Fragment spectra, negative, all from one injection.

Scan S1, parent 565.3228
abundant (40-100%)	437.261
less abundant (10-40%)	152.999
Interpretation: Best ion formula, uncertain: C27H49O12-. Another ion of the same compound would help confirm this. Observed at 221 s. Collision energy 30.

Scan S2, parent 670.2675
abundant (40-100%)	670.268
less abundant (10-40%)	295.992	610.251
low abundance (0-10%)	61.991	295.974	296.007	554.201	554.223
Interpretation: Tentative formulas, best first: C24H49NO18P- (100% of fragment height). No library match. Observed at 221 s. Collision energy 30.

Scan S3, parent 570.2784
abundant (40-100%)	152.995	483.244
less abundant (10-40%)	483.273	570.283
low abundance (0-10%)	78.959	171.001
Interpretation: Probably LPS 22:5, C28H46NO9P, as [M-H]-. Observed at 222 s. Collision energy 30.

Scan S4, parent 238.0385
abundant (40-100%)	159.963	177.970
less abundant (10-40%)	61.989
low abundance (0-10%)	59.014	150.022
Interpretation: Likely inorganic or metal-containing ion. This scan alone may not settle the call. Observed at 222 s. Collision energy 30.

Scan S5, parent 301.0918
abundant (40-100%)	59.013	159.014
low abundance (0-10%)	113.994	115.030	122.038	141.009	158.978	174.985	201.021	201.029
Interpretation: Best ion formula, uncertain: C13H17O8-. This scan alone may not settle the call. The spectrum may be mixed. Observed at 222 s. Collision energy 30.
Assigned peaks: 59.013 C2H3O2-; 159.014 C2H7O8-

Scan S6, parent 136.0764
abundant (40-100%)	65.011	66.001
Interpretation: Best ion formula, uncertain: C8H10NO-. This scan alone may not settle the call. Some main peaks are unassigned, so the spectrum may be mixed. Observed at 223 s. Collision energy 30.

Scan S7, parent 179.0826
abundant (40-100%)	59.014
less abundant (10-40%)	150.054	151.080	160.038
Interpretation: C9H11N2O2-; most likely C9H12N2O2 as [M-H]-. No structure assigned. This scan alone may not settle the call. The spectrum may be mixed. Observed at 223 s. Collision energy 30.
Possible structures for C9H12N2O2 [M-H]- (probability): 5-Hydroxykynurenamine, NCCC(=O)c1cc(O)ccc1N 21%; 3-Hydroxykynurenamine, NCCC(=O)c1cccc(O)c1N 10%; not listed 69%
Assigned peaks: 59.014 C2H3O2-

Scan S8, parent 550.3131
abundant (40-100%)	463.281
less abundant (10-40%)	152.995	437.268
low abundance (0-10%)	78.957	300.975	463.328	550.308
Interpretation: Tentatively the lipid LPS 20:1 (C26H50NO9P, [M-H]-). Observed at 227 s. Collision energy 30.
Assigned peaks: 152.995 C3H6O5P-; 437.268 C21H42O7P-; 463.281 C23H44O7P- (loss of C3H5NO2); 550.308 C26H49NO9P- precursor

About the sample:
Acquired on: ABI Sciex 6600 TripleTOF
Sample: method: HILIC, negative mode; run type: pooled QC; material: Holobiont; sample source: holobiont; chromatography: HILIC; ACQUITY UPLC BEH Amide (100 x 2.1mm,1.7um)
Study: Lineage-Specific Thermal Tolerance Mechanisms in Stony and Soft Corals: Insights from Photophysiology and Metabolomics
